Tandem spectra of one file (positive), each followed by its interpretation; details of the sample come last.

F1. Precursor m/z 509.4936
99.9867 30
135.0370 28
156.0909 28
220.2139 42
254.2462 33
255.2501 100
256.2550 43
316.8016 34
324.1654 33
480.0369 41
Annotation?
Ion formula probably C32H63N2O2+. What was isolated is the M+2 isotope of that ion. Retention time: 19.5 min.

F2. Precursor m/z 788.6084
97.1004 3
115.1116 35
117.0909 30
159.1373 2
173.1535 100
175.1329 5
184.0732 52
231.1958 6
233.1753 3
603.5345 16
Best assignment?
Small ions: 117.0909 C6H13O2+, 115.1116 C7H15O+. Retention time: 20.2 min.

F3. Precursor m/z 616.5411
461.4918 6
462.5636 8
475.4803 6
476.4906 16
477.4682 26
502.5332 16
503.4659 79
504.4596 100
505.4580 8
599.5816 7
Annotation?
Likely inorganic or metal-containing ion. A better scan would help confirm this. Retention time: 19.9 min.

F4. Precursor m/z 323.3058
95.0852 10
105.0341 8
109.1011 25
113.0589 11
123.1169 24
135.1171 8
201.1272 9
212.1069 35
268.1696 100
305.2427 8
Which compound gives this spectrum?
Small ions: 135.1171 C10H15+, 123.1169 C9H15+, 109.1011 C8H13+, 95.0852 C7H11+. Retention time: 17.9 min.

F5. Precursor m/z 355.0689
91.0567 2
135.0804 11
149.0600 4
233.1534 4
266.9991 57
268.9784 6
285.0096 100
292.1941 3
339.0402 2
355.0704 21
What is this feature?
Likely siloxane background ion. Retention time: 20.2 min.

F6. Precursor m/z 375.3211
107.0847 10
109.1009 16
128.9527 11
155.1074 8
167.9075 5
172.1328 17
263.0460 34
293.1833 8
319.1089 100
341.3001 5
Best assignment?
Small ions: 155.1074 C9H15O2+, 109.1009 C8H13+, 107.0847 C8H11+. Retention time: 17.8 min.

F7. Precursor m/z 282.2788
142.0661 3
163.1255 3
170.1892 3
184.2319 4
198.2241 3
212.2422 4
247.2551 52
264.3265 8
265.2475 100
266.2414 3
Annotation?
Ion formula probably C18H36NO+. Much of the strong signal is not assigned to this ion. Retention time: 17.1 min.

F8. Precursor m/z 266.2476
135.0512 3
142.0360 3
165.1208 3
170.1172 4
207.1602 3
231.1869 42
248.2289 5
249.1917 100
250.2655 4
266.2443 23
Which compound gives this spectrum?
Composition C17H32NO+; not identified further. A better scan would help confirm this. Much of the strong signal is not assigned to this ion. Retention time: 19.4 min.

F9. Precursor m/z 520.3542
104.1067 4
307.1091 6 C16H20O4P+
363.1717 100 C20H28O4P+ loss of C10H23N
419.2346 82 C24H36O4P+ loss of C6H15N
460.2510 3
461.2541 13
475.2968 22 C28H44O4P+ loss of C2H7N
Annotation?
Tentatively bis(2,4-ditert-butylphenyl) ethyl phosphate, CCOP(=O)(Oc1ccc(C(C)(C)C)cc1C(C)(C)C)Oc1ccc(C(C)(C)C)cc1C(C)(C)C (C30H47O4P, [M+NH4]+). Retention time: 19.1 min.
Chance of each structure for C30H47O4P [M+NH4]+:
  bis(2,4-ditert-butylphenyl) ethyl phosphate, CCOP(=O)(Oc1ccc(C(C)(C)C)cc1C(C)(C)C)Oc1ccc(C(C)(C)C)cc1C(C)(C)C, p=0.63
  not listed, p=0.37

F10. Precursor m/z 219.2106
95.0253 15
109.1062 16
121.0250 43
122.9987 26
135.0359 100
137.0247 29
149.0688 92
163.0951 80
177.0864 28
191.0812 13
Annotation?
Composition C16H27+; not identified further. A better scan would help confirm this. Much of the strong signal is not assigned to this ion. Retention time: 19.4 min.

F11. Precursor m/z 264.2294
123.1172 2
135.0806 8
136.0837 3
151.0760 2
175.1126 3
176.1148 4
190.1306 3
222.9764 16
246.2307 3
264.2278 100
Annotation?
Ion formula probably C15H31NNaO+. Another ion of the same compound would help confirm this. Retention time: 20.0 min.

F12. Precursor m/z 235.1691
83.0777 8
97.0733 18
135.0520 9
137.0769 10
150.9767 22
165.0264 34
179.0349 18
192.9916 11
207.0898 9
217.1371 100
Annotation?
Composition C15H23O2+; not identified further. A better scan would help confirm this. Much of the strong signal is not assigned to this ion. Retention time: 18.1 min.

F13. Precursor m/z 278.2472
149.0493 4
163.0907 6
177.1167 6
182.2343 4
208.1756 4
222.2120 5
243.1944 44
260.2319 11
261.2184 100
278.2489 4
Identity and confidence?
Ion formula probably C18H32NO+. Retention time: 17.8 min.

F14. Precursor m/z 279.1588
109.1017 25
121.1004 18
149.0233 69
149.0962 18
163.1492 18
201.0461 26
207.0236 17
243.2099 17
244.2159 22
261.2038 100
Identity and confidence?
Likely formula C16H22O4 ([M+H]+, ion C16H23O4+). Retention time: 17.1 min.

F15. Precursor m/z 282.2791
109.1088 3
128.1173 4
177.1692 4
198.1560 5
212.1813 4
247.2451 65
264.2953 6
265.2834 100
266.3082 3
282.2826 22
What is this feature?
Composition C18H36NO+; not identified further. A better scan would help confirm this. Much of the strong signal is not assigned to this ion. Retention time: 18.2 min.

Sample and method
Sample origin: Homo sapiens
Acquired on: LTQ Orbitrap Velos
Preparation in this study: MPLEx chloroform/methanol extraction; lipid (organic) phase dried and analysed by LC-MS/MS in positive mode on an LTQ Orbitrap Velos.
Time: 24 hours
Material: Calu-3 2B4 cells
Method: lipidomics, positive mode
Treatment: icMERS-CoV infection
Title: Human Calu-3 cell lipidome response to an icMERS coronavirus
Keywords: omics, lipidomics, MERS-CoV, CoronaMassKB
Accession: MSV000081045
